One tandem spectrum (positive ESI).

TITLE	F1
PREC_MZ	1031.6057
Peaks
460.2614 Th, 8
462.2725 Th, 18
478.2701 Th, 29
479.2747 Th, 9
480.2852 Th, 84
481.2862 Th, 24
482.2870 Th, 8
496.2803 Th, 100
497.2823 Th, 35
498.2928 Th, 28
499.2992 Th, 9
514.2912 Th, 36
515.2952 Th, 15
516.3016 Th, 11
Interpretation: The ion is C52H91N2O14S2+. This scan alone may not settle the call. Confidence 0.96. RT 248 s.
Structure candidates for C26H45NO7S [2M+H]+, most likely first: taurohyocholic acid, CC(CCC(=O)NCCS(=O)(=O)O)C1CCC2C3C(O)C(O)C4CC(O)CCC4(C)C3CCC12C 0.30; Taurocholic acid, CC(CCC(=O)NCCS(=O)(=O)O)C1CCC2C3C(O)CC4CC(O)CCC4(C)C3CC(O)C12C 0.12; something else 0.58

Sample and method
Organism: Mus musculus
MS platform: maXis
Sample: extract: methanol-water (7:3); treatment: vehicle gavage; material: jejunum; method: C18 reverse phase, ESI positive, maXis Impact HD; background: antibiotic treated (ampicillin, vancomycin, neomycin, metronidazole); health: healthy
Title: Antibiotic Mice All Tissue
Tags: Antibiotics, Bile Acids, Mice tissue
Accession: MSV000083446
